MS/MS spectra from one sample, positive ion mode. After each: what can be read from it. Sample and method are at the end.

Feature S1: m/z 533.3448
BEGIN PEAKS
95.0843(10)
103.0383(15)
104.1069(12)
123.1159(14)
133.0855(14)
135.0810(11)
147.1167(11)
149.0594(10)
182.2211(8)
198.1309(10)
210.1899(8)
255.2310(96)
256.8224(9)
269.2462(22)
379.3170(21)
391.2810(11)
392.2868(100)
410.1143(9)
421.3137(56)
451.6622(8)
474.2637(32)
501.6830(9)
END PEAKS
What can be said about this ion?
By mass alone: 147.1167 C11H15+, 133.0855 C6H13O3+, 123.1159 C9H15+, 104.1069 C5H14NO+, 103.0383 C4H7O3+. Retention 19.2 min.

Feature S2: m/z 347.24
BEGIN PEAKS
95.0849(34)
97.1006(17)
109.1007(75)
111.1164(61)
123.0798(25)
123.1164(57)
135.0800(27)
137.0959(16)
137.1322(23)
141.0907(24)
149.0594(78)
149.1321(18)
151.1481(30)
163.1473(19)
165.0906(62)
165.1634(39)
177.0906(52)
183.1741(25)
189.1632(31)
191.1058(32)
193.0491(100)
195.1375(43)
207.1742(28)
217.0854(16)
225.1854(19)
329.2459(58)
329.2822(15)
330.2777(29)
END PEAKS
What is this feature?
By mass alone: 165.1634 C12H21+, 163.1473 C12H19+, 151.1481 C11H19+, 149.1321 C11H17+, 141.0907 C8H13O2+, 137.1322 C10H17+, 137.0959 C9H13O+, 135.0800 C9H11O+, 123.1164 C9H15+, 123.0798 C8H11O+, 111.1164 C8H15+, 109.1007 C8H13+, 97.1006 C7H13+, 95.0849 C7H11+. Retention 19.7 min.

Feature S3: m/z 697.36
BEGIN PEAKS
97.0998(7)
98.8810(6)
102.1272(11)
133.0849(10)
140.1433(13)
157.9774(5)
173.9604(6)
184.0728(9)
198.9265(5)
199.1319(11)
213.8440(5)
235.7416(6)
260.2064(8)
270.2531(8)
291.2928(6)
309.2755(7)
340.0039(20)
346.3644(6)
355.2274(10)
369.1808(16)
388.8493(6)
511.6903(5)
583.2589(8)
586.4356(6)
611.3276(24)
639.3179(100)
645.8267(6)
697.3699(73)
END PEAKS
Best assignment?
By mass alone: 140.1433 C9H18N+, 102.1272 C6H16N+. Retention 20.2 min.

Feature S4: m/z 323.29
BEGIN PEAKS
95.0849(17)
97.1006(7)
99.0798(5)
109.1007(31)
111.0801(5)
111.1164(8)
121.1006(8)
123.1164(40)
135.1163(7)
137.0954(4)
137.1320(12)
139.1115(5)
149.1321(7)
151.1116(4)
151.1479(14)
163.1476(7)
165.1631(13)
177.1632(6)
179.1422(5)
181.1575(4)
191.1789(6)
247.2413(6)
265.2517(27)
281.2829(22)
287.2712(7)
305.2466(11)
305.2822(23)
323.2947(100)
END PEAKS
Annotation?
By mass alone: 123.1164 C9H15+, 121.1006 C9H13+, 111.1164 C8H15+, 111.0801 C7H11O+, 109.1007 C8H13+, 97.1006 C7H13+, 95.0849 C7H11+. Retention 20.1 min.

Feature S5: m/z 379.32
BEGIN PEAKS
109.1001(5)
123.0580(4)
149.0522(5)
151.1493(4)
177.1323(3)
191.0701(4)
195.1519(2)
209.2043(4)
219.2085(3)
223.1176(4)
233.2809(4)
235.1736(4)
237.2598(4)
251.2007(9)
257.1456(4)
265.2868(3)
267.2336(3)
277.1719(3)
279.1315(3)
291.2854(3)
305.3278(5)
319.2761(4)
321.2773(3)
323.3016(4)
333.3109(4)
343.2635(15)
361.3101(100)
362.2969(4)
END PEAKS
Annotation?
Not annotated. Retention 19.9 min.

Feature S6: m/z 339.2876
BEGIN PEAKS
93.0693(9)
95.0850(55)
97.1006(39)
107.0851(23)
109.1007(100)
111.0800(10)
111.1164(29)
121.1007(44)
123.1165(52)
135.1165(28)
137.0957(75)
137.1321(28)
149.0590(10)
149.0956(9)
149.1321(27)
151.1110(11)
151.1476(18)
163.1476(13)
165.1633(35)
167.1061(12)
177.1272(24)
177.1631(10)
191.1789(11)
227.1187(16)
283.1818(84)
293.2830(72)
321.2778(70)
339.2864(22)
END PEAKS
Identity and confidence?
By mass alone: 165.1633 C12H21+, 163.1476 C12H19+, 151.1476 C11H19+, 151.1110 C10H15O+, 149.1321 C11H17+, 137.1321 C10H17+, 137.0957 C9H13O+, 135.1165 C10H15+, 123.1165 C9H15+, 121.1007 C9H13+, 111.1164 C8H15+, 111.0800 C7H11O+, 109.1007 C8H13+, 107.0851 C8H11+, 97.1006 C7H13+, 95.0850 C7H11+, 93.0693 C7H9+. Retention 19.9 min.

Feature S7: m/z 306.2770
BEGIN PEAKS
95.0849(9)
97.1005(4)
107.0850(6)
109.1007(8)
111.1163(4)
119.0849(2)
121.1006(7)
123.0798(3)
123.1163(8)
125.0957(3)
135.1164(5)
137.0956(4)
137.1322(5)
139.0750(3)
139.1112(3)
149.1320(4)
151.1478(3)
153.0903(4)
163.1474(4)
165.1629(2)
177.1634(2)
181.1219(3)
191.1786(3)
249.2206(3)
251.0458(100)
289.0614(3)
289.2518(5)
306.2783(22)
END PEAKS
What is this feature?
By mass alone: 137.1322 C10H17+, 123.1163 C9H15+, 121.1006 C9H13+, 109.1007 C8H13+, 107.0850 C8H11+, 95.0849 C7H11+. Retention 19.1 min.

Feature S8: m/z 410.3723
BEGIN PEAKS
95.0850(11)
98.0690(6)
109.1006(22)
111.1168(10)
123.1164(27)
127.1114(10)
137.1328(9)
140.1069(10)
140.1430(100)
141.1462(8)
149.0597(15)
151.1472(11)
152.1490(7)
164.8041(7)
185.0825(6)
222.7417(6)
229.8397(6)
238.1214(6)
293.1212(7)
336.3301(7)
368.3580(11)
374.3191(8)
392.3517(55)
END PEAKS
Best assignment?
By mass alone: 151.1472 C11H19+, 140.1430 C9H18N+, 140.1069 C8H14NO+, 127.1114 C8H15O+, 123.1164 C9H15+, 111.1168 C8H15+, 109.1006 C8H13+, 95.0850 C7H11+. Retention 20.3 min.

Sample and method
Sample origin: Homo sapiens
Acquired on: LTQ Orbitrap Velos
Method: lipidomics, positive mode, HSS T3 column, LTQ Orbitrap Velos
Time: 12 h
Treatment: mock infection
Extract: MPLEx chloroform phase (lipids)
Material: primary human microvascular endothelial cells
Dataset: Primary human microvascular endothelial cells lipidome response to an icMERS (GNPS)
